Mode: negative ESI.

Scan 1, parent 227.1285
80.026	27
83.049	79
84.020	45
163.112	64
165.128	42
209.118	999	C12H17O3- (loss of H2O)
210.121	89
227.128	29	C12H19O4- (precursor)
Ion formula probably C12H19O4-. The call may need more than this one scan. Estimated probability 0.84. Energy setting: 27.5.

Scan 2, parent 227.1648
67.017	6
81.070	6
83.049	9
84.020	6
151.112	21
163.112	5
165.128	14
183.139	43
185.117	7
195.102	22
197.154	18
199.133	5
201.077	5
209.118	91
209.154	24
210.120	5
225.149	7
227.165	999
Losses from the precursor: H2O to 209.154, CH2O to 197.154. No formula scored well. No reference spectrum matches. Energy setting: 27.5.

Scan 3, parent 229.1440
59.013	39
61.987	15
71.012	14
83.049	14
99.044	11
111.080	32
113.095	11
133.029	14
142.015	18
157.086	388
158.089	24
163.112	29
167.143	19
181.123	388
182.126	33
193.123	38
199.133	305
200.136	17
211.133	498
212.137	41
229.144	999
Losses from the precursor: H2O to 211.133, CH2O to 199.133. No formula scored well. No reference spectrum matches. Energy setting: 27.5.

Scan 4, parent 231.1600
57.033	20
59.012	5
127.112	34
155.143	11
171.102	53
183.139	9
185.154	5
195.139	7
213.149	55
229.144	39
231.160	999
Losses from the precursor: H2O to 213.149, 2 H2O to 195.139. No formula scored well. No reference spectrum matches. Energy setting: 27.5.

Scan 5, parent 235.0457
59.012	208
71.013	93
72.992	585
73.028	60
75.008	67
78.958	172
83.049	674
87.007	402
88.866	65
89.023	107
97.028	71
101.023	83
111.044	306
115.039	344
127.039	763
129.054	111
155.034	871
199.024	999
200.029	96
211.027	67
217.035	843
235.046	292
Losses from the precursor: H2O to 217.035, 2 H2O to 199.024. No formula scored well. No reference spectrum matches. Energy setting: 27.5.

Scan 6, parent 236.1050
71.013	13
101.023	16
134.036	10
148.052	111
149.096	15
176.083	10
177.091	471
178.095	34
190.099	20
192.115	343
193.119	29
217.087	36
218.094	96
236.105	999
Losses from the precursor: H2O to 218.094, CO2 to 192.115. No formula scored well. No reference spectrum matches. Energy setting: 27.5.

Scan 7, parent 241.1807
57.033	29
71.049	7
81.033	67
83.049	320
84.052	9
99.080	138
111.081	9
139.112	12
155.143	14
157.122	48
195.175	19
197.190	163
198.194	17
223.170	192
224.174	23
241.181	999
Composition C14H25O3-; not identified further. Energy setting: 27.5.

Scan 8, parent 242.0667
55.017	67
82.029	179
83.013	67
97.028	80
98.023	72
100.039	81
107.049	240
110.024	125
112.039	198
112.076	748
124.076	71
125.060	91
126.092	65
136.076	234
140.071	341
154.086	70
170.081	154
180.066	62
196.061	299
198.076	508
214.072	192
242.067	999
Losses from the precursor: CO to 214.072, CO2 to 198.076, CH2O2 to 196.061. No formula scored well. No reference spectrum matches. Energy setting: 27.5.

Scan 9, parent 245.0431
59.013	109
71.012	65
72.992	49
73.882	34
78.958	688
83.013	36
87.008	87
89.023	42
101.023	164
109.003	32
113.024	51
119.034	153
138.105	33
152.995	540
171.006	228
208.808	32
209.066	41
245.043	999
Ion formula probably C6H14O8P-. Energy setting: 27.5.

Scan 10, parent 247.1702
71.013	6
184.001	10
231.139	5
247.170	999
Ion formula probably C16H23O2-. Energy setting: 27.5.

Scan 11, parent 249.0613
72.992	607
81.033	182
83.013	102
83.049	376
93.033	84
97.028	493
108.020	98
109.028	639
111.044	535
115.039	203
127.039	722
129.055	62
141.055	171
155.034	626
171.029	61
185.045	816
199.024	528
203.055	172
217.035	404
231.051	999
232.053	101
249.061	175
Losses from the precursor: H2O to 231.051, CH4O to 217.035, CH2O2 to 203.055, CH2O2 + H2O to 185.045. Low-mass fragments fit 108.020 C4H2N3O-. No formula scored well. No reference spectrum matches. Energy setting: 27.5.

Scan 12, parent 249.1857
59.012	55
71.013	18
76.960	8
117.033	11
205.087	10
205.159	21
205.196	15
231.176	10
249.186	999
Composition C16H25O2-; not identified further. Energy setting: 27.5.

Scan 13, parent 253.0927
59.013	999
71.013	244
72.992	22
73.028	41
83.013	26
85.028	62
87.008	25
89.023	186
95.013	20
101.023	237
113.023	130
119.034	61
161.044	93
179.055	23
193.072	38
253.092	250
Ion formula probably C9H17O8-. The call may need more than this one scan. Energy setting: 27.5.

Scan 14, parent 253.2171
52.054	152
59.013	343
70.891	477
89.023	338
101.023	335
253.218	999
Composition C16H29O2-; not identified further. Energy setting: 27.5.

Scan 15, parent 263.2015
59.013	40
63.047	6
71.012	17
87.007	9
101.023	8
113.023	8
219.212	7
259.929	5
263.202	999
Composition C17H27O2-; not identified further. Energy setting: 27.5.

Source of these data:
Study organism: Catalpa ovata
Mass spectrometer: Q Exactive
Study: Reference metabolome of Catalpa ovata, several tissues, redundant spectra removed
